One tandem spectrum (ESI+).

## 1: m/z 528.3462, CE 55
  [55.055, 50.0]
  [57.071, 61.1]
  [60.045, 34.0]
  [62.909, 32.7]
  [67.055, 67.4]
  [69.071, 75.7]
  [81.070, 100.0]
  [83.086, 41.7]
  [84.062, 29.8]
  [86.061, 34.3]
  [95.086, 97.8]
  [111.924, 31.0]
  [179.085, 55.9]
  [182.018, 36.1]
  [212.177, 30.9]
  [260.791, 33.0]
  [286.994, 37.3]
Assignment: Tentative composition C33H47NNaO3+. This ion alone may not settle the call. Eluted at 980 s.
Peak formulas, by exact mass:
- 55.055 = C4H7+
- 57.071 = C4H9+
- 60.045 = C2H6NO+
- 67.055 = C5H7+
- 69.071 = C5H9+
- 81.070 = C6H9+
- 83.086 = C6H11+
- 86.061 = C4H8NO+
- 95.086 = C7H11+

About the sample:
Organism: Bacteroides fragilis
Mass spectrometer: Thermo Q-Exactive HF
Strain: ATCC 25285
Treatment: 13C-labelled inulin tracer
Time: 24 h
Material: microbial cells
Method: Fmoc-derivatization-LC-HRMS
Data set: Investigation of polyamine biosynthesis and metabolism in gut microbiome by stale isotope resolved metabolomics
